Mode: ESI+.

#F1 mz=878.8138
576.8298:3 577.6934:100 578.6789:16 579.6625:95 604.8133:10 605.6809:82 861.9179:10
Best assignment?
Composition C55H108NO6+; not identified further. This scan alone may not settle the call. Elutes at 4396 s.

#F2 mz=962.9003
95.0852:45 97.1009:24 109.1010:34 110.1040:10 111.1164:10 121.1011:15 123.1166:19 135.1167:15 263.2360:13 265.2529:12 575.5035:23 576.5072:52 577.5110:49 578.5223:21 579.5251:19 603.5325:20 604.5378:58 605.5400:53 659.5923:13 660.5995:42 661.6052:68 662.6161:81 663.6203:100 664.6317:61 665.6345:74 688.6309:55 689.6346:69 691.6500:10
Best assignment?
Tentative composition C61H118NO6+. What was isolated is the M+2 isotope of that ion. Elutes at 4396 s.

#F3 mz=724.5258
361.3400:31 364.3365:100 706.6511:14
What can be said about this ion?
Composition C41H75NO7P+; not identified further. This scan alone may not settle the call. Elutes at 4407 s.

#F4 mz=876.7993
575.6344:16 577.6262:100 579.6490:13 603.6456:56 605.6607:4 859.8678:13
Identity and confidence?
Tentative composition C55H106NO6+. Elutes at 4416 s.
Peaks: 577.6262: C40H81O+; 603.6456: C42H83O+; 605.6607: C42H85O+

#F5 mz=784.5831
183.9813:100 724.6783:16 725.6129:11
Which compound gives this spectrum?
Tentative composition C44H83NO8P+. Elutes at 4418 s.

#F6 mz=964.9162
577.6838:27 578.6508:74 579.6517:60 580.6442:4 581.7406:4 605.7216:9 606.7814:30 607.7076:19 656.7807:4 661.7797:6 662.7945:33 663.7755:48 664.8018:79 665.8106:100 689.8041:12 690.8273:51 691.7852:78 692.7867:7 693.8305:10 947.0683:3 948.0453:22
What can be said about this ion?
Tentative composition C61H120NO6+. What was isolated is the M+2 isotope of that ion. Elutes at 4427 s.

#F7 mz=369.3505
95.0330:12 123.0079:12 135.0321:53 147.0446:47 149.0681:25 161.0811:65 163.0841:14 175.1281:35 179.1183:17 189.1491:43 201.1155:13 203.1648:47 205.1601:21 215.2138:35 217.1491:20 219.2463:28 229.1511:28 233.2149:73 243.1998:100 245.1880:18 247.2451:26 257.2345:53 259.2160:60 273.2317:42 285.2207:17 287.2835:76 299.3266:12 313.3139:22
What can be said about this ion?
Composition C27H45+; not identified further. This scan alone may not settle the call. Some main peaks are unassigned, so the spectrum may be mixed. Elutes at 4434 s.

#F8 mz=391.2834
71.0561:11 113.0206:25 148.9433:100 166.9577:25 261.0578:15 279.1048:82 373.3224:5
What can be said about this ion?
Tentative composition C24H39O4+. This scan alone may not settle the call. Some main peaks are unassigned, so the spectrum may be mixed. Elutes at 4434 s.

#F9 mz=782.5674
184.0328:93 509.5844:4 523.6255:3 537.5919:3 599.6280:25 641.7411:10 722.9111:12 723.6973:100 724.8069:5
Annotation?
Tentative composition C44H81NO8P+. Some main peaks are unassigned, so the spectrum may be mixed. Elutes at 4441 s.

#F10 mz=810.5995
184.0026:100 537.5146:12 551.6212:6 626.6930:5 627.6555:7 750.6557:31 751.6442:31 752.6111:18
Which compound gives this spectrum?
Probably PC 38:4, C46H84NO8P, as [M+H]+. Confidence 0.71. Elutes at 4442 s.
Peaks: 752.6111: C45H85O6P+•

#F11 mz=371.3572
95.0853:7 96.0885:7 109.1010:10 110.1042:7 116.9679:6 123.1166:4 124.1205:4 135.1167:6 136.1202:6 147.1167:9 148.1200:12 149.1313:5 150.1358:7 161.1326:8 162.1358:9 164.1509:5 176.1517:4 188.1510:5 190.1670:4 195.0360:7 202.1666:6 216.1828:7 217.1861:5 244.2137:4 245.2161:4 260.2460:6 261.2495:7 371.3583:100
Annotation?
Low-mass fragments fit 161.1326 C12H17+, 147.1167 C11H15+, 135.1167 C10H15+, 123.1166 C9H15+, 109.1010 C8H13+, 95.0853 C7H11+. Elutes at 4453 s.

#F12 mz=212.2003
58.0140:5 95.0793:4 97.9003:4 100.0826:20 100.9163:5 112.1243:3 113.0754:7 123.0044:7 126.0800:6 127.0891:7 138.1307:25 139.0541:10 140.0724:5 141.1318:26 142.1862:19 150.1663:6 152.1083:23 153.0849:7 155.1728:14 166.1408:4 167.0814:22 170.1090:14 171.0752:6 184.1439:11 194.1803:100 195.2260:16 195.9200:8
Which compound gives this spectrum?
Tentative composition C13H26NO+. Some main peaks are unassigned, so the spectrum may be mixed. Elutes at 4494 s.

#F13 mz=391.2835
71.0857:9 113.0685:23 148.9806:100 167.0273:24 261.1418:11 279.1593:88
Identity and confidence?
Tentative composition C24H39O4+. This scan alone may not settle the call. Some main peaks are unassigned, so the spectrum may be mixed. Elutes at 4500 s.

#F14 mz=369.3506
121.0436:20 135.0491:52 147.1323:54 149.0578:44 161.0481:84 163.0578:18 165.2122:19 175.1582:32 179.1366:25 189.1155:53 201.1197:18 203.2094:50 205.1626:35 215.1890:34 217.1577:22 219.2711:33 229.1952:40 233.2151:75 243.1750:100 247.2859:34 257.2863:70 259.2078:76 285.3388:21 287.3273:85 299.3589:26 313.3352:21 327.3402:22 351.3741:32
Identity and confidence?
Composition C27H45+; not identified further. This scan alone may not settle the call. Some main peaks are unassigned, so the spectrum may be mixed. Elutes at 4505 s.

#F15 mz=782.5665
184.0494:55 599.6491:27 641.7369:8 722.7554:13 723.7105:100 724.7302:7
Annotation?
Tentative composition C44H81NO8P+. Some main peaks are unassigned, so the spectrum may be mixed. Elutes at 4508 s.

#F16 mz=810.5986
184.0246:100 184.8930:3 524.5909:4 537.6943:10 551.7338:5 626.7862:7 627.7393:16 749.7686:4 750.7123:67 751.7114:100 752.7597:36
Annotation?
Probably PC 38:4, C46H84NO8P, as [M+H]+. Some main peaks are unassigned, so the spectrum may be mixed. Elutes at 4509 s.

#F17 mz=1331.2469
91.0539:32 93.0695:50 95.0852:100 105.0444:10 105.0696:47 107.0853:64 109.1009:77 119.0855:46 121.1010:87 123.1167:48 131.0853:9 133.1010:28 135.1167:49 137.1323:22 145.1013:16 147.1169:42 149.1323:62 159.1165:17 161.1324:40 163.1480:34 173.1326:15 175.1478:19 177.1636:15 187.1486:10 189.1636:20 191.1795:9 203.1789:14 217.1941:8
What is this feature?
Low-mass fragments fit 173.1326 C13H17+, 163.1480 C12H19+, 161.1324 C12H17+, 159.1165 C12H15+, 149.1323 C11H17+, 147.1169 C11H15+, 145.1013 C11H13+, 137.1323 C10H17+, 135.1167 C10H15+, 133.1010 C10H13+, 131.0853 C10H11+, 123.1167 C9H15+, 121.1010 C9H13+, 119.0855 C9H11+, 109.1009 C8H13+, 107.0853 C8H11+, 105.0696 C8H9+, 105.0444 C6H5N2+, 95.0852 C7H11+, 93.0695 C7H9+, 91.0539 C7H7+. Elutes at 4517 s.

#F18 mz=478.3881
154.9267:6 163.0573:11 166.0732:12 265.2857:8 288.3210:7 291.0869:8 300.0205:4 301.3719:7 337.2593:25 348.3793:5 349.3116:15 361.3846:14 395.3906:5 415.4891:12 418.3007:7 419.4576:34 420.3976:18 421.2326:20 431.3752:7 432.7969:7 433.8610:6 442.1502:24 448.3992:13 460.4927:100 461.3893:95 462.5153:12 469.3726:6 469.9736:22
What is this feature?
Tentative composition C29H52NO4+. Some main peaks are unassigned, so the spectrum may be mixed. Elutes at 4539 s.

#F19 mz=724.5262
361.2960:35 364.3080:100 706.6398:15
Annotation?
Tentative composition C41H75NO7P+. Confidence 0.86. Elutes at 4542 s.

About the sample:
Organism or sample type: Papio anubis
Instrument: LTQ Orbitrap Velos (Thermo Scientific)
Material: fetal cardiac tissue
Data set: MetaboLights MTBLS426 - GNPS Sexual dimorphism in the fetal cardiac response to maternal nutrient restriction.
